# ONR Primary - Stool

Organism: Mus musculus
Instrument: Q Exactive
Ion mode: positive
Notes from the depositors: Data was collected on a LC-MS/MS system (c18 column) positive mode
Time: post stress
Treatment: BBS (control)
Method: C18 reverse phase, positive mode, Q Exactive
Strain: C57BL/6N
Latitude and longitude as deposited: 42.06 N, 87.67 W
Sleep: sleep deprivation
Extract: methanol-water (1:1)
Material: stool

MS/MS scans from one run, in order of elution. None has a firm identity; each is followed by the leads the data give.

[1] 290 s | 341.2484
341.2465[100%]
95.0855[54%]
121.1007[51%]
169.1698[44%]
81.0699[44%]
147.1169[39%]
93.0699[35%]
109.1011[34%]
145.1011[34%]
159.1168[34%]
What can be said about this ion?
Tentative composition C23H33O2+.
Annotated peaks: 81.0699 = C6H9+; 93.0699 = C7H9+; 95.0855 = C7H11+; 109.1011 = C8H13+; 121.1007 = C9H13+; 145.1011 = C11H13+ (loss of C12H20O2); 147.1169 = C11H15+ (loss of C12H18O2); 159.1168 = C12H15+ (loss of C11H18O2); 341.2465 = precursor

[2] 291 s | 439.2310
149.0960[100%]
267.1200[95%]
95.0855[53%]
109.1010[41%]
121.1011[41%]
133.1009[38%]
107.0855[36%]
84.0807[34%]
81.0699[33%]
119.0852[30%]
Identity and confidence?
Small ions: 149.0960 C10H13O+, 133.1009 C10H13+, 121.1011 C9H13+, 119.0852 C9H11+, 109.1010 C8H13+, 107.0855 C8H11+, 95.0855 C7H11+, 84.0807 C5H10N+, 81.0699 C6H9+.

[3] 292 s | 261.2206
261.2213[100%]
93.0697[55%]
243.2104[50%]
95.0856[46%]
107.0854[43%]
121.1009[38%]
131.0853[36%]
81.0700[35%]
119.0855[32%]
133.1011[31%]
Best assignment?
Tentatively the lipid FA 18:3 (C18H30O2, [M+H-H2O]+).
Annotated peaks: 81.0700 = C6H9+ (loss of C12H20O); 93.0697 = C7H9+ (loss of C11H20O); 95.0856 = C7H11+ (loss of C11H18O); 107.0854 = C8H11+ (loss of C10H18O); 119.0855 = C9H11+ (loss of C9H18O); 121.1009 = C9H13+ (loss of C9H16O); 131.0853 = C10H11+ (loss of C8H18O); 133.1011 = C10H13+ (loss of C8H16O); 243.2104 = C18H27+ (loss of H2O); 261.2213 = precursor

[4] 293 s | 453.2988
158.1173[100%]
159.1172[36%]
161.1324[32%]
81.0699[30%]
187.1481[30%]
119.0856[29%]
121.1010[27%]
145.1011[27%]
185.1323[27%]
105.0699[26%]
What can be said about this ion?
Small ions: 161.1324 C12H17+, 159.1172 C12H15+, 158.1173 C8H16NO2+, 145.1011 C11H13+, 121.1010 C9H13+, 119.0856 C9H11+, 105.0699 C8H9+, 81.0699 C6H9+.

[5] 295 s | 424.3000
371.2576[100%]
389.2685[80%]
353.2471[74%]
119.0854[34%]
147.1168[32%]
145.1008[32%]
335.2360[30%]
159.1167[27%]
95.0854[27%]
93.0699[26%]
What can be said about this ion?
Small ions: 159.1167 C12H15+, 147.1168 C11H15+, 145.1008 C11H13+, 119.0854 C9H11+, 95.0854 C7H11+, 93.0699 C7H9+.

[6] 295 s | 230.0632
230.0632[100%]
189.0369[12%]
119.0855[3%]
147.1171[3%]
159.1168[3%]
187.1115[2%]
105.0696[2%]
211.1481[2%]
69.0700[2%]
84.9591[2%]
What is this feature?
Formula candidates: C13H12NOS+, score 0.68. The first would be C13H11NOS as [M+H]+. Under C13H12NOS+: main product ions: 189.0369 C11H9OS+, 105.0696 C8H9+.

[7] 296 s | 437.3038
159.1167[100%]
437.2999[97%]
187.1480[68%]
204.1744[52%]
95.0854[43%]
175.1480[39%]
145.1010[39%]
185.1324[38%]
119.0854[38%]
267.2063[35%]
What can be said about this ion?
Formula candidates: C21H45N2O5S+, score 0.12. Small ions: 159.1167 C12H15+, 145.1010 C11H13+, 119.0854 C9H11+, 95.0854 C7H11+.

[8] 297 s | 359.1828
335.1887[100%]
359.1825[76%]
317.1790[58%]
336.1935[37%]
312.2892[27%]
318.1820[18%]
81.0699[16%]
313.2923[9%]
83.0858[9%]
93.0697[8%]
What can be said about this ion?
Tentative composition C19H28NaO5+. A better scan would help confirm this.
